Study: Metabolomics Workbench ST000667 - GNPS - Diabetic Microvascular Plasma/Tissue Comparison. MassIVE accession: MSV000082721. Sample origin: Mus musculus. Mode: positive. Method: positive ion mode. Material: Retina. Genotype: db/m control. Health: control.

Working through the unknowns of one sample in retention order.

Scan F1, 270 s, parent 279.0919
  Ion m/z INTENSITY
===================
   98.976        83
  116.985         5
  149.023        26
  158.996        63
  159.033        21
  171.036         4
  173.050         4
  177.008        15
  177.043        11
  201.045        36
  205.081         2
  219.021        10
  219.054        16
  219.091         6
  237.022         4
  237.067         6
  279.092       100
Composition C18H16OP+; not identified further. Some main peaks are unassigned, so the spectrum may be mixed.

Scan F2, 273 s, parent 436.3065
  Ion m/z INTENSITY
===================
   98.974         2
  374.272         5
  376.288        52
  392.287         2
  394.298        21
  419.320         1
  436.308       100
Precursor loses C2H2O to 394.298, C2H4O2 to 376.288. Ranked ion formulas (unconfirmed): C22H46NO5S+ (82% of fragment height). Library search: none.

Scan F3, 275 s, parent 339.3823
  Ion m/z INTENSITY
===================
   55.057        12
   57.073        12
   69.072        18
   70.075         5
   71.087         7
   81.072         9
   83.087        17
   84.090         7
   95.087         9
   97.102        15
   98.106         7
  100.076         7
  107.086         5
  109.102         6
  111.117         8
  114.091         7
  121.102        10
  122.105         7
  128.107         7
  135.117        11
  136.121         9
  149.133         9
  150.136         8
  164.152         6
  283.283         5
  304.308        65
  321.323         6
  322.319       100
Low-mass fragments fit 135.117 C10H15+, 128.107 C7H14NO+, 121.102 C9H13+, 111.117 C8H15+, 109.102 C8H13+, 107.086 C8H11+, 100.076 C5H10NO+, 97.102 C7H13+. No confident formula. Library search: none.

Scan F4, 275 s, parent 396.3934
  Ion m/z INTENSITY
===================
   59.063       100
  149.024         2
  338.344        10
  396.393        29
Best ion formula, uncertain: C24H50N3O+. This ion alone may not settle the call. Some main peaks are unassigned, so the spectrum may be mixed.

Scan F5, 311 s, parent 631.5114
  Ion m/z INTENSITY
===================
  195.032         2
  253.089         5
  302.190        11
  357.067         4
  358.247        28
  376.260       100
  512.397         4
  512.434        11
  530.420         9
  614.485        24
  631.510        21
Precursor loses NH3 to 614.485. Ranked ion formulas (unconfirmed): C37H67N4O4+ (95% of fragment height). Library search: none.

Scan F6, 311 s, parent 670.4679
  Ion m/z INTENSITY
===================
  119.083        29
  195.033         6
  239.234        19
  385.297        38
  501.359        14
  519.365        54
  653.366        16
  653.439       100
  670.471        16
Best ion formula, uncertain: C40H64NO7+. Confidence 0.62.
Peaks:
  670.471 = C40H64NO7+ precursor
  653.439 = C40H61O7+ (loss of NH3)
  519.365 = C31H51O6+ (loss of C9H13NO)
  501.359 = C31H49O5+ (loss of C9H15NO2)
  385.297 = C22H41O5+

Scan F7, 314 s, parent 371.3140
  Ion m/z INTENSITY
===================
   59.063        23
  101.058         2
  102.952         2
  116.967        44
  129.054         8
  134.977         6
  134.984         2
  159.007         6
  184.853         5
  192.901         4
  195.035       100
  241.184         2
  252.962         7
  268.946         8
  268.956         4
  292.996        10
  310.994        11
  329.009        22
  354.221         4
Best ion formula, uncertain: C22H43O4+. The call may need more than this one scan. Some main peaks are unassigned, so the spectrum may be mixed.

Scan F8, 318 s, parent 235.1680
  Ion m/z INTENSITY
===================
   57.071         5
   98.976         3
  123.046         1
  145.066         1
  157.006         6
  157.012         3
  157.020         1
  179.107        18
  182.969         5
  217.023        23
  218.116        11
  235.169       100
Composition C15H23O2+; not identified further.

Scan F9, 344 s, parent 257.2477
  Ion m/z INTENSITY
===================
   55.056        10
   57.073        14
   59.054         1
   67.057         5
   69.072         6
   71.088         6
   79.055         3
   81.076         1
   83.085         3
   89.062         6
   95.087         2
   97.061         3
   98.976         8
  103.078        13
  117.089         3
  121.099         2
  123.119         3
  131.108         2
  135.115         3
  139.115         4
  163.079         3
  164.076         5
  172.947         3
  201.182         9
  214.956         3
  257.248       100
Ion C16H33O2+, likely [M+H]+ of C16H32O2; structure open.

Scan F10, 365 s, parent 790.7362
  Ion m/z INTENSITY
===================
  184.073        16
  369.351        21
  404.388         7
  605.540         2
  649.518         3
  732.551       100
Best ion formula, uncertain: C54H96NO2+. Some main peaks are unassigned, so the spectrum may be mixed.

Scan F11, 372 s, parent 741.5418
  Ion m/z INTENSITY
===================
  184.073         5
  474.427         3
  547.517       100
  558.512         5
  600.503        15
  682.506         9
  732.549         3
Best ion formula, uncertain: C42H78O8P+. This ion alone may not settle the call. Confidence 0.56.
Peaks:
  547.517 = C33H72O3P+ (loss of C9H6O5)

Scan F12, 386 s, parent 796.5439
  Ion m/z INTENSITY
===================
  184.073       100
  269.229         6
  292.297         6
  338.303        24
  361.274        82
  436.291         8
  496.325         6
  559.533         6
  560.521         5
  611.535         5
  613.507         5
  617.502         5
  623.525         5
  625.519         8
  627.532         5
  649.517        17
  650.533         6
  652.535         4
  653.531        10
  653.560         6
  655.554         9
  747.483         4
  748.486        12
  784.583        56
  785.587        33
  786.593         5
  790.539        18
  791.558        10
Tentatively the lipid PS O-38:5 (C44H78NO9P, [M+H]+). Confidence 0.61.
Peaks:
  748.486 = C42H71NO8P+ (loss of C2H8O)
  650.533 = C39H72NO6+ (loss of C5H7O3P)
  627.532 = C41H71O4+ (loss of C3H8NO5P)
  623.525 = C38H71O6+ (loss of C6H8NO3P)
  361.274 = C23H37O3+
  338.303 = C21H40NO2+
  184.073 = C5H15NO4P+

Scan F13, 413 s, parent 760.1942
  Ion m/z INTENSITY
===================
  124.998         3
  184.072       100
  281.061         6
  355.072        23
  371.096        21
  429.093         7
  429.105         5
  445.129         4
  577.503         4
Reads as siloxane background ion. This scan alone may not settle the call. Confidence 0.93.

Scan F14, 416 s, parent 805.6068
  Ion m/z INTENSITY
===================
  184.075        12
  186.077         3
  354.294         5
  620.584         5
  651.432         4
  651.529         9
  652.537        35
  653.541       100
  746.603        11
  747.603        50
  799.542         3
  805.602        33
Best ion formula, uncertain: C48H86O7P+. This ion alone may not settle the call. Confidence 0.55.
Peaks:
  805.602 = C48H86O7P+ precursor
  747.603 = C46H84O5P+ (loss of C2H2O2)
  651.529 = C36H76O7P+ (loss of C12H10)

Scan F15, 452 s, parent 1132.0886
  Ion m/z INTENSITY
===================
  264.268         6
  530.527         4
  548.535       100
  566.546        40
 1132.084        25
Best ion formula, uncertain: C72H143N2O6+. Some main peaks are unassigned, so the spectrum may be mixed.

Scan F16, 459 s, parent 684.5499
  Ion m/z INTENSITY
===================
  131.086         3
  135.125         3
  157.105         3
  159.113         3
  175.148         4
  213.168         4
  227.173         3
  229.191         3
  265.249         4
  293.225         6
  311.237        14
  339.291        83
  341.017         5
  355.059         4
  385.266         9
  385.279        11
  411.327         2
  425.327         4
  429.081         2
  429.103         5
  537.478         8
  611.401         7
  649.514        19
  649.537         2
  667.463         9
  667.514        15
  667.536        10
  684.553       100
Composition C43H74NO5+; not identified further. Class: Glycerolipids. This scan alone may not settle the call. Confidence 0.91.
Peaks:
  684.553 = C43H74NO5+ precursor
  425.327 = C25H45O5+
  311.237 = C22H31O+
  293.225 = C22H29+
  175.148 = C13H19+

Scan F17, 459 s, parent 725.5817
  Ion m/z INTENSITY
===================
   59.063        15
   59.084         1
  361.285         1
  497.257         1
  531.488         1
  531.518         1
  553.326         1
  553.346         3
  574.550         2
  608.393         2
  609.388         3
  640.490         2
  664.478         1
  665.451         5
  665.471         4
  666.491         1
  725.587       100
Best ion formula, uncertain: C45H77N2O5+. This ion alone may not settle the call.

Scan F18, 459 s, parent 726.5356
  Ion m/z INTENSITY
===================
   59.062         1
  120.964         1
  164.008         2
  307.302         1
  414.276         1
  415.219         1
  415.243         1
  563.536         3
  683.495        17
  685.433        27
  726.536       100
Best ion formula, uncertain: C39H78NNaO7P+.

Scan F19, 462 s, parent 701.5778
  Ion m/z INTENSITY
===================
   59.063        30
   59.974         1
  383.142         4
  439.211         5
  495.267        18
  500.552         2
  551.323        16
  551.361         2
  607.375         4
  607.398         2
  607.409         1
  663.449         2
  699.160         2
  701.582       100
Best ion formula, uncertain: C43H77N2O5+. This ion alone may not settle the call.
